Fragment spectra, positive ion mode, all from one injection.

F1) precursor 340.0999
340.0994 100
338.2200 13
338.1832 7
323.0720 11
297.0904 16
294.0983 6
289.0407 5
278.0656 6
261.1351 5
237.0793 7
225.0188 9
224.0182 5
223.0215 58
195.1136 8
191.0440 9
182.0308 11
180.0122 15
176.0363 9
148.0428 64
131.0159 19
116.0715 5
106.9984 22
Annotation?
Neutral losses: NH3 to 323.0720. Candidate ion formulas, none certain: C11H22N3O5S2+, score 0.38. Observed at 124 s.

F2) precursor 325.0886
325.0873 100 C11H21N2O5S2+ precursor
290.0510 17 C11H16NO4S2+ (H2O + NH3 lost)
262.0629 8 C9H14N2O5S+•
254.0344 8
250.0918 7 C10H20NO2S2+ (CHNO3 lost)
208.0070 39
205.9940 7 C6H8NO3S2+
191.0914 7
191.0059 9
182.0802 8 C9H12NO3+
176.0370 8 C6H10NO3S+
162.0071 14
148.0419 79 C5H10NO2S+
133.0301 7
130.0277 8
126.0572 9
116.0710 19 C5H10NO2+
107.0017 12
106.9890 10
102.0365 13 C4H8NS+
101.0055 8 C4H5OS+
98.0621 8
Which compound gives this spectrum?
Likely formula C11H20N2O5S2 ([M+H]+, ion C11H21N2O5S2+). Likely class: Carboxylic acids and derivatives. Observed at 124 s.
Chance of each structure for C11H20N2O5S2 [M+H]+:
0.13 CC(C)(SSC(C)(C)C(NC=O)C(=O)O)C(N)C(=O)O (in silico)
0.87 not listed

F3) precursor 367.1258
365.1791 4
292.0975 11
264.0985 30 C15H13F3N+
235.0720 8 C14H10F3+
210.0959 8
209.0924 100 C10H13N2O3+
193.0688 9
192.0651 45 C10H10NO3+
173.1347 7
172.1346 20
165.0750 5
164.0705 59
154.1229 5 C9H16NO+
146.0616 8 C6H9FNO2+
133.0613 5 C4H9N2O3+
118.0668 12 C5H9FNO+
106.0653 30
89.0712 6 C3H9N2O+
What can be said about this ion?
Best ion formula, uncertain: C18H18F3N2O3+. This scan alone may not settle the call. Observed at 125 s.
Chance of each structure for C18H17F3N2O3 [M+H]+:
0.22 Ridogrel, O=C(O)CCCCON=C(c1cccnc1)c1cccc(C(F)(F)F)c1
0.78 not listed

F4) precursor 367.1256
292.0928 12 C16H13F3NO+ (C2H5NO2 lost)
264.0978 20 C15H13F3N+
210.0941 8
209.0917 100 C10H13N2O3+
192.0644 32 C10H10NO3+
172.1347 5
164.0710 39
133.0593 7
118.0649 5 C8H8N+
107.0669 6
106.0649 33 C7H8N+
Identity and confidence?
Likely formula C18H17F3N2O3 ([M+H]+, ion C18H18F3N2O3+). This scan alone may not settle the call. Observed at 125 s.
Chance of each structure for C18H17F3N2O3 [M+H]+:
0.25 Ridogrel, O=C(O)CCCCON=C(c1cccnc1)c1cccc(C(F)(F)F)c1
0.75 not listed

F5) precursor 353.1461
351.1588 8
335.1319 7
292.0919 9 C13H14N3O5+ (C2H7NO lost)
279.1559 7
265.0941 7
264.0975 34 C12H14N3O4+ (C3H7NO2 lost)
220.1185 7 C9H18NO5+
219.0810 8
211.0301 8
197.1197 7
196.1122 10
195.1116 100 C10H15N2O2+
194.0945 14 C11H14O3+•
193.0972 62 C10H13N2O2+
178.0867 31 C10H12NO2+
176.0731 10
168.1039 7
150.0927 56
148.0769 52
133.0572 14
106.0652 48 C7H8N+
91.0511 9
Best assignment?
Likely formula C15H20N4O6 ([M+H]+, ion C15H21N4O6+). Observed at 126 s.

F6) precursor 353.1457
337.6670 5
320.8088 6
292.0895 21
264.0998 33
222.0410 6
220.1035 10
196.1187 7
196.1001 9
195.1123 100 C10H15N2O2+
194.1004 7
193.0976 18 C10H13N2O2+
188.0699 6 C11H10NO2+
183.1015 6 C10H15O3+
178.0834 23
160.0789 6
150.0907 59 C9H12NO+
149.0765 8
148.0774 17
133.0659 8
132.0816 13
107.0650 7
106.0650 59 C7H8N+
Which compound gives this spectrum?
Likely formula C15H20N4O6 ([M+H]+, ion C15H21N4O6+). Observed at 126 s.

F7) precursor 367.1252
292.0925 13 C16H13F3NO+ (C2H5NO2 lost)
264.0975 23 C15H13F3N+
210.0948 11
209.0917 100 C10H13N2O3+
192.0663 24 C10H10NO3+
164.0710 36
133.0607 5 C4H9N2O3+
118.0659 5
106.0654 26
What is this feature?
Likely formula C18H17F3N2O3 ([M+H]+, ion C18H18F3N2O3+). This scan alone may not settle the call. Observed at 127 s.
Chance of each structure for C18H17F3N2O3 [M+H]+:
0.25 Ridogrel, O=C(O)CCCCON=C(c1cccnc1)c1cccc(C(F)(F)F)c1
0.75 not listed

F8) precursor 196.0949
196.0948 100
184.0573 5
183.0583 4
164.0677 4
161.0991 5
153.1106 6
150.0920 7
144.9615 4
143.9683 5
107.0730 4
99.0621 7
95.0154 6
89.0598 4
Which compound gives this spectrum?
Best ion formula, uncertain: C8H15NNaO3+. Another ion of the same compound would help confirm this. Observed at 128 s.

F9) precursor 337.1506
335.1967 27
320.1222 7 C15H18N3O5+ (NH3 lost)
292.1279 8 C14H18N3O4+ (CH3NO lost)
276.1531 8
275.1479 38
248.1383 12 C13H18N3O2+ (C2H3NO3 lost)
171.1224 5
170.1183 17 C9H16NO2+
152.0887 7
151.0869 100 C8H11N2O+
143.0816 16 C6H11N2O2+
135.0649 7
134.0602 24 C8H8NO+
115.0871 20 C5H11N2O+
107.0697 8
106.0651 97 C7H8N+
100.0763 5 C5H10NO+
99.0916 48 C5H11N2+
Which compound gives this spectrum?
Best ion formula, uncertain: C15H21N4O5+. Observed at 132 s.

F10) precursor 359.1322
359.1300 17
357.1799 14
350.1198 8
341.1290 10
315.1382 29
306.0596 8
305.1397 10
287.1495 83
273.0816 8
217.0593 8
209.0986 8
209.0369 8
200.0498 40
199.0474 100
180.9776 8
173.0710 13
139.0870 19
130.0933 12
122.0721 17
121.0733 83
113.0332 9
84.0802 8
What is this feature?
By mass alone: 139.0870 C7H11N2O+, 84.0802 C5H10N+. Observed at 133 s.

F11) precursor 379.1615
379.1617 18 C17H23N4O6+ precursor
361.0447 11
335.1577 10
318.1427 9 C16H20N3O4+ (CH3NO2 lost)
317.1574 28
291.0825 12
276.1343 20 C14H18N3O3+
273.0668 11
224.1080 14 C15H14NO+
222.0858 15 C10H12N3O3+
209.0957 10 C15H13O+
193.0938 100
192.0658 11 C10H10NO3+
182.0906 10
176.0712 25 C10H10NO2+
174.0643 9
148.0741 43 C7H8N4+•
117.1060 9
115.0864 10 C5H11N2O+
106.0655 68 C7H8N+
100.0745 20
99.0912 30 C5H11N2+
Annotation?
Best ion formula, uncertain: C17H23N4O6+. This scan alone may not settle the call. Observed at 133 s.

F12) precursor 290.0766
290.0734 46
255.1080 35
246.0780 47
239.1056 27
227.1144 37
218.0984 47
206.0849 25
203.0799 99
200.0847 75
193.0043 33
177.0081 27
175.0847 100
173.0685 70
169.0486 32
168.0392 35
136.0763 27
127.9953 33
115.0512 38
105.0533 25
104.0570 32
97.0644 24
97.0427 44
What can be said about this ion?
By mass alone: 168.0392 C6H6N3O3+, 136.0763 C8H10NO+. Observed at 133 s.

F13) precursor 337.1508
335.1965 22
320.1271 7
292.1301 18 C14H18N3O4+ (CH3NO lost)
276.1540 7
275.1500 37 C14H19N4O2+ (CH2O3 lost)
248.1389 13 C13H18N3O2+ (C2H3NO3 lost)
170.1182 22 C9H16NO2+
152.0920 6
151.0860 92 C8H11N2O+
143.0825 11
134.0597 32 C8H8NO+
117.1015 6 C5H13N2O+
115.0863 15 C5H11N2O+
107.0681 8
106.0651 100 C7H8N+
100.0748 4 C5H10NO+
99.0918 49 C5H11N2+
Identity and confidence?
Best ion formula, uncertain: C15H21N4O5+. Observed at 133 s.

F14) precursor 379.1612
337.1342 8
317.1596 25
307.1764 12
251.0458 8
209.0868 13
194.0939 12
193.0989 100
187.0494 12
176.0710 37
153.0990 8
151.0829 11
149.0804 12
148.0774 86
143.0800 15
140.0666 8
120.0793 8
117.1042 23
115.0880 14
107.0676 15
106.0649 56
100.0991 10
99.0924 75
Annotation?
Best ion formula, uncertain: C17H23N4O6+. Observed at 134 s.

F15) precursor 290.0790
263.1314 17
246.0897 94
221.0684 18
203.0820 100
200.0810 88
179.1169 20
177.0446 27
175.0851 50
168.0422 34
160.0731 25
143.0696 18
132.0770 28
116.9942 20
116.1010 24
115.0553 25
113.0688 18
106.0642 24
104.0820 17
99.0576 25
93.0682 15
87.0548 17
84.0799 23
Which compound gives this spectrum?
Neutral losses: CO2 to 246.0897. By mass alone: 106.0642 C7H8N+, 104.0820 C3H10N3O+, 87.0548 C3H7N2O+, 84.0799 C5H10N+. Candidate ion formulas, none certain: C11H17NO6P+, score 0.34. Observed at 134 s.

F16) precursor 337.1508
335.1969 17
320.1258 6
292.1277 12 C14H18N3O4+ (CH3NO lost)
276.1490 5
275.1492 32 C14H19N4O2+ (CH2O3 lost)
248.1402 17 C13H18N3O2+ (C2H3NO3 lost)
170.1177 24 C9H16NO2+
151.0864 86 C8H11N2O+
143.0826 11
134.0593 28 C8H8NO+
115.0855 13 C5H11N2O+
107.0690 6
106.0654 100 C7H8N+
99.0918 46 C5H11N2+
Identity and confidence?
Best ion formula, uncertain: C15H21N4O5+. Observed at 134 s.

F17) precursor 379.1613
318.1668 13 C16H22N4O3+•
317.1600 35 C16H21N4O3+ (CH2O3 lost)
305.1465 5
294.0901 6
292.1241 8
276.1309 9
248.1410 20 C15H20O3+•
230.0716 7 C15H8N3+
219.0771 7 C11H11N2O3+
199.0391 8 C12H7O3+
194.0954 10 C14H12N+
193.0965 100 C10H13N2O2+
176.0708 12 C10H10NO2+
148.0758 76 C9H10NO+
143.0788 14
117.1045 11
115.0877 22
107.0717 10
106.0645 64 C7H8N+
100.0748 8 C5H10NO+
99.0923 83 C5H11N2+
79.0581 7
What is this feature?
Best ion formula, uncertain: C17H23N4O6+. Observed at 134 s.

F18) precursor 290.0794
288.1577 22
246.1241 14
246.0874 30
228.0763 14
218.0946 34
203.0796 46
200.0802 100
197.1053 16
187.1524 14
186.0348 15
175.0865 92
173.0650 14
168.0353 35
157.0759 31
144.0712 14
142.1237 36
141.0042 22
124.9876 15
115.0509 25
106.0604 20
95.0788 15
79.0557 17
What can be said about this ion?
By mass alone: 157.0759 C10H9N2+. Observed at 135 s.

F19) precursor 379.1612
319.1750 21
317.1583 40
309.1968 6
292.1334 9
276.1373 6
249.1355 5
248.1381 27 C13H18N3O2+
219.0776 5
195.1117 55 C10H15N2O2+
194.1045 8
193.0965 100 C10H13N2O2+
178.0878 17
177.0713 5
176.0676 16
150.0912 44 C9H12NO+
148.0752 46 C9H10NO+
143.0800 14
117.1018 8 C5H13N2O+
115.0851 12
106.0647 88 C7H8N+
100.0785 7
99.0921 92 C5H11N2+
Which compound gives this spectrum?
Best ion formula, uncertain: C17H23N4O6+. Observed at 136 s.

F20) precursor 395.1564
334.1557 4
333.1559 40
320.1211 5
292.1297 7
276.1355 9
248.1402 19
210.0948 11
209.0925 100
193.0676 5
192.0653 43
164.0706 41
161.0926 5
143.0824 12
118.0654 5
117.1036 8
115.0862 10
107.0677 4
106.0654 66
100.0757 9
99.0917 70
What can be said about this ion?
By mass alone: 115.0862 C5H11N2O+, 106.0654 C7H8N+, 100.0757 C5H10NO+, 99.0917 C5H11N2+. Candidate ion formulas, none certain: C17H23N4O7+, score 0.21. Observed at 137 s.

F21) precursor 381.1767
319.1770 32 C16H23N4O3+ (CH2O3 lost)
317.1609 8 C16H21N4O3+ (CH2O2 + H2O lost)
292.1298 9
276.1357 21
248.1404 21
221.0949 6
196.1148 13
195.1134 100 C10H15N2O2+
194.1001 8
193.0993 24
178.0872 29
176.0699 8 C10H10NO2+
151.0960 8
150.0918 68 C9H12NO+
148.0760 24 C9H10NO+
143.0824 6
117.1016 17 C5H13N2O+
115.0857 16 C5H11N2O+
106.0650 63 C7H8N+
100.0756 15 C5H10NO+
99.0925 82 C5H11N2+
91.0560 8
Identity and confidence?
Likely formula C17H24N4O6 ([M+H]+, ion C17H25N4O6+). Likely class: Polypeptides. This scan alone may not settle the call. Observed at 137 s.
Chance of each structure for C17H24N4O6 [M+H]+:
0.17 O=C1CCC(C(=O)NCC(=O)N2CCCC2C(=O)N2CCCC2C(=O)O)N1 (in silico)
0.83 not listed

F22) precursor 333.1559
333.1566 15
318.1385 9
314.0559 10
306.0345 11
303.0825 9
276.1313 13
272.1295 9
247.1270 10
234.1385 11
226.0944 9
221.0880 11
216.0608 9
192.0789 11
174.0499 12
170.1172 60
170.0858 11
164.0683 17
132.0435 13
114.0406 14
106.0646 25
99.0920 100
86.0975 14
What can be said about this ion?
By mass alone: 106.0646 C7H8N+, 99.0920 C5H11N2+. Observed at 137 s.

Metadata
Species: Homo sapiens
Acquired on: maXis impact HD
Preparation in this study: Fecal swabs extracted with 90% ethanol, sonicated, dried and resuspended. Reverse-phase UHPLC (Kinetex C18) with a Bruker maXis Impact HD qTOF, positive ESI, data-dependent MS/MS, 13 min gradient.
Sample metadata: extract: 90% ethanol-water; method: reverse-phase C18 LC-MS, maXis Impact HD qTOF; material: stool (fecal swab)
Dataset: American Gut Phase 1 - Metabolomics
